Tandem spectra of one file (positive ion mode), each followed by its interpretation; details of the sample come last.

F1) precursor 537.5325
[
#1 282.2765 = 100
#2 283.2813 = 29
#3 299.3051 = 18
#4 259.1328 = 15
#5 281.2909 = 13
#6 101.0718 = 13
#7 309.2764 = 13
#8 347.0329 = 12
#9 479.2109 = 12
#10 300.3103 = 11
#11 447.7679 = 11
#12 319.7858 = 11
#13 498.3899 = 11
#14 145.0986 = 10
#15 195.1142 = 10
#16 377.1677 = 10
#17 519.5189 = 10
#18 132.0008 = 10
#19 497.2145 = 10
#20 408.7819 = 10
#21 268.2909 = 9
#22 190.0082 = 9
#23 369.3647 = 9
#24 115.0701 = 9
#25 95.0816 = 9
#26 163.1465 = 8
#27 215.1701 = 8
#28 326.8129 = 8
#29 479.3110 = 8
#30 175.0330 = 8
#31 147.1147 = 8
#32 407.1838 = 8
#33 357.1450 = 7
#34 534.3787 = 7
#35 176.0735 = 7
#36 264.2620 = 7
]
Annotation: Ion formula probably C34H69N2O2+. This scan alone may not settle the call. Elutes at 11.3 min.
Annotated peaks: 519.5189 C34H67N2O+ (H2O lost); 309.2764 C20H37O2+; 299.3051 C18H39N2O+; 282.2765 C18H36NO+; 163.1465 C12H19+; 101.0718 C4H9N2O+
Structure candidates for C34H68N2O2 [M+H]+, most likely first: N-[2-(hexadecanoylamino)ethyl]hexadecanamide, CCCCCCCCCCCCCCCC(=O)NCCNC(=O)CCCCCCCCCCCCCCC 24%; other 76%

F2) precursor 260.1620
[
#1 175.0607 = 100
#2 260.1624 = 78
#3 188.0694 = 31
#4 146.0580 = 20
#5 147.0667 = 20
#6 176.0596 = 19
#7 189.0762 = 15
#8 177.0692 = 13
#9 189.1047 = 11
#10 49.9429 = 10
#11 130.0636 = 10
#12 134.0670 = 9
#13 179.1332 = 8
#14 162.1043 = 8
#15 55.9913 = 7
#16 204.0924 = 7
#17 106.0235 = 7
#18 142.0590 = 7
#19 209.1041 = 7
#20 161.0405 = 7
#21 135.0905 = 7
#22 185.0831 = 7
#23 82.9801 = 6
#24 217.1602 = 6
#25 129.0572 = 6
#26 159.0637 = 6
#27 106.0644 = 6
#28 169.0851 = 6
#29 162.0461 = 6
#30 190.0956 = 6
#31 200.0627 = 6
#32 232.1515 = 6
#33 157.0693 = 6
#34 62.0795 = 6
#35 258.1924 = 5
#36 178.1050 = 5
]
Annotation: [M+H]+ of C16H21NO2; a weak lead is 2-heptyl-3-hydroxy-4(1H)-Quinolone, CCCCCCCc1nc2ccccc2c(O)c1O or something close to it. This scan alone may not settle the call. Elutes at 10.7 min.
Annotated peaks: 260.1624 C16H22NO2+ (precursor); 188.0694 C11H10NO2+ (C5H12 lost); 130.0636 C9H8N+; 106.0644 C7H8N+
Structure candidates for C16H21NO2 [M+H]+, most likely first: 2-heptyl-3-hydroxy-4(1H)-Quinolone, CCCCCCCc1nc2ccccc2c(O)c1O 37%; other 63%

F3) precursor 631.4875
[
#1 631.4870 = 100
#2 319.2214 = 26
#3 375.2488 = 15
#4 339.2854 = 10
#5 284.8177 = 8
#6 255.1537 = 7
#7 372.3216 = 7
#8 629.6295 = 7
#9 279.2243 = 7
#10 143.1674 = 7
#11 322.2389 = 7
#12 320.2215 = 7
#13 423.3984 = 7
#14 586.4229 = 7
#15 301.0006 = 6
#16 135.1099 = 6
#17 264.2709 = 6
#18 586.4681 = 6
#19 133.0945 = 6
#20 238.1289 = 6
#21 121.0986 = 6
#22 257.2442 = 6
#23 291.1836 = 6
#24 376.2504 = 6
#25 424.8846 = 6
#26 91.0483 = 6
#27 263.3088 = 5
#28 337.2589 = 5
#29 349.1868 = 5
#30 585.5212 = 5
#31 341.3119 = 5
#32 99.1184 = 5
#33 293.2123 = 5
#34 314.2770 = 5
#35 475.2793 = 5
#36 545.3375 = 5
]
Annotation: Ion formula probably C37H68NaO6+. Another ion of the same compound would help confirm this. Elutes at 11.9 min.

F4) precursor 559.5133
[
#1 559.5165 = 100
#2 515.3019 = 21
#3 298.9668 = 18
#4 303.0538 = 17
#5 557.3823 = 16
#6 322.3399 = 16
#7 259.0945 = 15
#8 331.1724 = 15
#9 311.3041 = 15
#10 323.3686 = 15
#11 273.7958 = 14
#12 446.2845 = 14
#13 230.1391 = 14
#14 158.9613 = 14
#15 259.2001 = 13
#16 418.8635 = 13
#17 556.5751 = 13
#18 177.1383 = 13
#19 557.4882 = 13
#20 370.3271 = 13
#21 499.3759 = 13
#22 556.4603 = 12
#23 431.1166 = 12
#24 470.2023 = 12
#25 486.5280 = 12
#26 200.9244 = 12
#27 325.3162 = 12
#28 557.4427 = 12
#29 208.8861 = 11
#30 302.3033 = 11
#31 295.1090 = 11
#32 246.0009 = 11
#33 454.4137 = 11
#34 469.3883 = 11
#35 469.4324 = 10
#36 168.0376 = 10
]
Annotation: Ion formula probably C34H68N2NaO2+. Another ion of the same compound would help confirm this. Elutes at 11.5 min.

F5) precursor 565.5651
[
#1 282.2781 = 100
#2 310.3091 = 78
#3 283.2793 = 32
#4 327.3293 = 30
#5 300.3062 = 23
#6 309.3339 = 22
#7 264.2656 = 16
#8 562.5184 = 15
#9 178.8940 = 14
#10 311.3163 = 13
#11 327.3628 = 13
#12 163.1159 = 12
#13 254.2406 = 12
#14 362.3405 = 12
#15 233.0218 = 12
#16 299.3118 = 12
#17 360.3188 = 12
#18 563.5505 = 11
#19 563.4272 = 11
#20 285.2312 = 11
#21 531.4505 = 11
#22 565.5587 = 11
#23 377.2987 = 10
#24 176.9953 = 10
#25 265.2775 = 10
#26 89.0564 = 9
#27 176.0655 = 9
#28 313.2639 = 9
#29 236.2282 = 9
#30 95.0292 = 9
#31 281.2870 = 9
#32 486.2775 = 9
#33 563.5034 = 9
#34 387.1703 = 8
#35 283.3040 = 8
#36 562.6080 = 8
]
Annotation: Composition C36H73N2O2+; not identified further. This scan alone may not settle the call. Elutes at 11.2 min.

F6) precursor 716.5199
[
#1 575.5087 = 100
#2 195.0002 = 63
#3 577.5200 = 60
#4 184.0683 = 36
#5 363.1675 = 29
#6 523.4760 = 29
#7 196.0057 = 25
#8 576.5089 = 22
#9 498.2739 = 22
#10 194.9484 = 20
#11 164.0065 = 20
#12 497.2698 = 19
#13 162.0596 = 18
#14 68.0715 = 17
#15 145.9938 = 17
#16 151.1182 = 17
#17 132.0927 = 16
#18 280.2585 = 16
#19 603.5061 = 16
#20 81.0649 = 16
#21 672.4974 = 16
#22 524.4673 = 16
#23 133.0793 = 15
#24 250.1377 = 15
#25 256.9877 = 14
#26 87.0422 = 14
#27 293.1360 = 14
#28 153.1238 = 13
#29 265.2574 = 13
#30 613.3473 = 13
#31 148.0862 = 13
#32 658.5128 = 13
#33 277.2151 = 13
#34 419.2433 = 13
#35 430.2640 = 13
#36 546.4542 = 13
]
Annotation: Ion formula probably C39H75NO8P+. Elutes at 11.3 min.

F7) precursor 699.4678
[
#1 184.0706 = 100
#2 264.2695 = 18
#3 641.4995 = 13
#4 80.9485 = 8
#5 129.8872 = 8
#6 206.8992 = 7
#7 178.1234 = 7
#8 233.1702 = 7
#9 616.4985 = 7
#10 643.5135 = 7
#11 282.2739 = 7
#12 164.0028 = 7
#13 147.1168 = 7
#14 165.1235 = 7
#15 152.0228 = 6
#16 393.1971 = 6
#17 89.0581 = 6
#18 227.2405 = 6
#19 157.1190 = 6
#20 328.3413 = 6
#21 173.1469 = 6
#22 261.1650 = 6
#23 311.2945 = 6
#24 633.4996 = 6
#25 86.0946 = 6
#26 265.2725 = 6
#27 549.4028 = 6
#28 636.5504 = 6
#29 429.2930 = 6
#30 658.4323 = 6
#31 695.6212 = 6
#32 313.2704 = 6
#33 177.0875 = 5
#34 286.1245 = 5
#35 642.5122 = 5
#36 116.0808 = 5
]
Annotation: Low-mass fragments fit 147.1168 C11H15+, 89.0581 C4H9O2+. No confident formula. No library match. Elutes at 11.0 min.

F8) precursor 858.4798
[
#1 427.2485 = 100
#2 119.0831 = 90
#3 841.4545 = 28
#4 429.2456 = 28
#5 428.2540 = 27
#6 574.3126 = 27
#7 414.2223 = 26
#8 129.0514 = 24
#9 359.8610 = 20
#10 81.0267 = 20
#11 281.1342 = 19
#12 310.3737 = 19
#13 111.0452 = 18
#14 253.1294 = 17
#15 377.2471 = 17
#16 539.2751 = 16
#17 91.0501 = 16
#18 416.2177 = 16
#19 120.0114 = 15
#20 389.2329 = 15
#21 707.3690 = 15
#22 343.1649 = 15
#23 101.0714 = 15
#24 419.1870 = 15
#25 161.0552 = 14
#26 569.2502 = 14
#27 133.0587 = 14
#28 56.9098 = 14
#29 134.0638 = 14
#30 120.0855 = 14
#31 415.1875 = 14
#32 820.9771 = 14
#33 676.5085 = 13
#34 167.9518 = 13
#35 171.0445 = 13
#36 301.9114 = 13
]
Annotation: Neutral losses: NH3 to 841.4545. Low-mass fragments fit 101.0714 C4H9N2O+. No confident formula. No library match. Elutes at 11.6 min.

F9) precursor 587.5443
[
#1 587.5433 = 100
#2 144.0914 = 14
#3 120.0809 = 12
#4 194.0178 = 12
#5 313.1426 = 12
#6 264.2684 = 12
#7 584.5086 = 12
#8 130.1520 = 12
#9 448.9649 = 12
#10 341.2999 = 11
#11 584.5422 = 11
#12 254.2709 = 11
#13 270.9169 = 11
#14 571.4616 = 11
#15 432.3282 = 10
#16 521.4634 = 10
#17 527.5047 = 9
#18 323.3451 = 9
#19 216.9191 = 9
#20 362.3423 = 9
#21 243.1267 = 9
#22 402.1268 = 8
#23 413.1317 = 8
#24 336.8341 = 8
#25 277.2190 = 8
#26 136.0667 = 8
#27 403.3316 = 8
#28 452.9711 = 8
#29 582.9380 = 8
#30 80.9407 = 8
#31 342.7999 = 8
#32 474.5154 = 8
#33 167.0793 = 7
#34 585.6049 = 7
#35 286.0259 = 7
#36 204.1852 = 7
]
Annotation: Ion formula probably C36H72N2NaO2+. Another ion of the same compound would help confirm this. Elutes at 11.4 min.

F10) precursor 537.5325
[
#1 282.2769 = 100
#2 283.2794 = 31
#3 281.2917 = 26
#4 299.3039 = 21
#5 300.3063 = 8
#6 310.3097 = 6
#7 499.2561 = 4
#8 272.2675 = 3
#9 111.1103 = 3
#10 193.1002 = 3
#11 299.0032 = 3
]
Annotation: [M+H]+ of C34H68N2O2; a weak lead is N-[2-(hexadecanoylamino)ethyl]hexadecanamide, CCCCCCCCCCCCCCCC(=O)NCCNC(=O)CCCCCCCCCCCCCCC or something close to it. Elutes at 10.8 min.
Annotated peaks: 310.3097 C20H40NO+; 299.3039 C18H39N2O+; 282.2769 C18H36NO+; 281.2917 C18H37N2+
Structure candidates for C34H68N2O2 [M+H]+, most likely first: N-[2-(hexadecanoylamino)ethyl]hexadecanamide, CCCCCCCCCCCCCCCC(=O)NCCNC(=O)CCCCCCCCCCCCCCC 64%; other 36%

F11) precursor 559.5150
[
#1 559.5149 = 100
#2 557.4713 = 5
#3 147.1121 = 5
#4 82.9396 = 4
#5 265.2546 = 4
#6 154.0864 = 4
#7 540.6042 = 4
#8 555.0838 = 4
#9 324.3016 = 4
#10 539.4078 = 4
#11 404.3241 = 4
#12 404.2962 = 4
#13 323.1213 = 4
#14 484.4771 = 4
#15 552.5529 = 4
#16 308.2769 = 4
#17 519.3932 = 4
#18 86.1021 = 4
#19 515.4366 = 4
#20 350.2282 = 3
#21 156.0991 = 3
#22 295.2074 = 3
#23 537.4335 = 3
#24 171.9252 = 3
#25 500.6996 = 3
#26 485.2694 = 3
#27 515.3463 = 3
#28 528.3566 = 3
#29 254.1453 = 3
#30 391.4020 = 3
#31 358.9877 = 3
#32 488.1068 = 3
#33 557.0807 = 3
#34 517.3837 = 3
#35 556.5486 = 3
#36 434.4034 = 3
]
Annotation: Ion formula probably C34H68N2NaO2+. Another ion of the same compound would help confirm this. Elutes at 10.7 min.

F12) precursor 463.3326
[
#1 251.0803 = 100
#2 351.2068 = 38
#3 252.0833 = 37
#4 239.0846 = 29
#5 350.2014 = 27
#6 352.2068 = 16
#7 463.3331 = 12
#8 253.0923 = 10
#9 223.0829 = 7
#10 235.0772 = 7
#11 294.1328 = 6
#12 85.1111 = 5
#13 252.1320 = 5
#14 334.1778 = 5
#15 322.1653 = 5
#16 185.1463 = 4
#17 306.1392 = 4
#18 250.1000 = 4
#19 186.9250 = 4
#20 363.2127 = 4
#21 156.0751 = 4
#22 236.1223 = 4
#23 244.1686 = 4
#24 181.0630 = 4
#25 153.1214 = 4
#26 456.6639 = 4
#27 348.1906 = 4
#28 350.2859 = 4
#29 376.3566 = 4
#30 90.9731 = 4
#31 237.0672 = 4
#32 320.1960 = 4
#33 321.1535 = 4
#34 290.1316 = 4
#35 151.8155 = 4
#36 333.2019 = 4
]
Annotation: Likely formula C30H42N2O2 ([M+H]+, ion C30H43N2O2+). This scan alone may not settle the call. Elutes at 11.3 min.
Annotated peaks: 463.3331 C30H43N2O2+ (precursor); 351.2068 C22H27N2O2+; 334.1778 C22H24NO2+; 251.0803 C15H11N2O2+; 244.1686 C16H22NO+; 239.0846 C19H11+; 181.0630 C13H9O+
Structure candidates for C30H42N2O2 [M+H]+, most likely first: 1,4-bis(octylamino)anthracene-9,10-dione, CCCCCCCCNc1ccc(NCCCCCCCC)c2c1C(=O)c1ccccc1C2=O 27%; 1,4-bis(2-ethylhexylamino)anthracene-9,10-dione, CCCCC(CC)CNc1ccc(NCC(CC)CCCC)c2c1C(=O)c1ccccc1C2=O 7%; other 66%

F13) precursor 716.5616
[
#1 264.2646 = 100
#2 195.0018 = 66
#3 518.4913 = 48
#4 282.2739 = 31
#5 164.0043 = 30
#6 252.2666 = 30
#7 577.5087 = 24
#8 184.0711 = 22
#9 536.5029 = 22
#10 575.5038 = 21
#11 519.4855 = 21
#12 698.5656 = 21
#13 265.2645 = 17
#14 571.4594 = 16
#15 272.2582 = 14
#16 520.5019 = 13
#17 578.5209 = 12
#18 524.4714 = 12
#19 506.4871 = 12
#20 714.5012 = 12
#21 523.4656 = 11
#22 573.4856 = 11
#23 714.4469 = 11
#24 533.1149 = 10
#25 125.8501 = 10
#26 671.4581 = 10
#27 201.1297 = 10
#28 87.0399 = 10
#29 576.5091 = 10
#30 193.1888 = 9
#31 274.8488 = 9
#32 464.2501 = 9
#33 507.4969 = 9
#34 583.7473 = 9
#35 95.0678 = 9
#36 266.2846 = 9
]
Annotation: Ion formula probably C40H78NO9+. Elutes at 10.7 min.
Annotated peaks: 575.5038 C37H67O4+; 573.4856 C37H65O4+; 571.4594 C33H63O7+; 536.5029 C34H66NO3+; 523.4656 C33H63O4+; 518.4913 C34H64NO2+; 506.4871 C33H64NO2+; 272.2582 C16H34NO2+; 266.2846 C18H36N+; 252.2666 C17H34N+

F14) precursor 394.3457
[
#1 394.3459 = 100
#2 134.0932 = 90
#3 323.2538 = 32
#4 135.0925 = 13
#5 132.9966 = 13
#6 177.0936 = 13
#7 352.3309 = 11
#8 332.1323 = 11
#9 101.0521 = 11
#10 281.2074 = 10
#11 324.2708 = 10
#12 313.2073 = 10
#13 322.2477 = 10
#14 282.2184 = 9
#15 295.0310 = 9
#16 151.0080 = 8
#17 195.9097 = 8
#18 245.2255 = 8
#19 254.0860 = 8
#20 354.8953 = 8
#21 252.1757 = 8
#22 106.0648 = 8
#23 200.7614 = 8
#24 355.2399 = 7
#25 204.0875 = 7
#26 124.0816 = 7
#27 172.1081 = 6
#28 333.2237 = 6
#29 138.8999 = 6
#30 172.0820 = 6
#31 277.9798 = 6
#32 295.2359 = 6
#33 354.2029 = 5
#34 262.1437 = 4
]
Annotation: Likely formula C28H43N ([M+H]+, ion C28H44N+). Some main peaks are unassigned, so the spectrum may be mixed. Elutes at 10.6 min.

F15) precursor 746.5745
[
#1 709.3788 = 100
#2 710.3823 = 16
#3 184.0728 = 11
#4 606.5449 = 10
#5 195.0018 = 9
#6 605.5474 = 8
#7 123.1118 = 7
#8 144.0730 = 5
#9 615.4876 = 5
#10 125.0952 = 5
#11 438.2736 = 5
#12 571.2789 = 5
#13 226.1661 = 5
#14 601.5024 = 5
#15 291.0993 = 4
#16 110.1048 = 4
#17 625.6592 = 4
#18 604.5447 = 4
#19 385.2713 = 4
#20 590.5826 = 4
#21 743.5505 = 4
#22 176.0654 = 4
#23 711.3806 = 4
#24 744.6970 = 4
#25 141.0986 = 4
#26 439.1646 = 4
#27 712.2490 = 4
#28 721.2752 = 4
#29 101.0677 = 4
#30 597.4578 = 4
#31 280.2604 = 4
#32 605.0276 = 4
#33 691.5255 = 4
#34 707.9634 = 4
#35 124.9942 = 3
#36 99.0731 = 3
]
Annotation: Ion formula probably C41H81NO8P+. This scan alone may not settle the call. Some main peaks are unassigned, so the spectrum may be mixed. Elutes at 11.4 min.

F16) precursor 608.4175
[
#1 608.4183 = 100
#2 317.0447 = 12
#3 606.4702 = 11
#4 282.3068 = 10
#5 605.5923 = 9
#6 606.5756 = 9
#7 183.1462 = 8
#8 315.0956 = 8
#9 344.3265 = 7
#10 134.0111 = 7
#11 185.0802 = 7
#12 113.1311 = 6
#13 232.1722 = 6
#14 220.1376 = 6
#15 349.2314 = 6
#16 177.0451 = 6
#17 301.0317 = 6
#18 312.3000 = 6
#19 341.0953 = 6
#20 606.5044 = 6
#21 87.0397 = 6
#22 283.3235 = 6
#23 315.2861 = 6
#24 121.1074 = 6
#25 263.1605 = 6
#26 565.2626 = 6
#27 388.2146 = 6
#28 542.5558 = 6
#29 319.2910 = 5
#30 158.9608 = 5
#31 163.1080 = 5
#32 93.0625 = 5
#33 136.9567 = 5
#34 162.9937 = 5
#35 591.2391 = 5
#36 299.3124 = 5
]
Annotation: Ion formula probably C38H55N3NaO2+. Another ion of the same compound would help confirm this. Elutes at 11.8 min.

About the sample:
Organism listed for the study: Homo sapiens
Mass spectrometer: maXis
Preparation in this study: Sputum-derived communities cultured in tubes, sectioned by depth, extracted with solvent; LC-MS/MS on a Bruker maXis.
Material: sputum culture section
Data set: 3D WinCF Tubes
Tags: cystic fibrosis
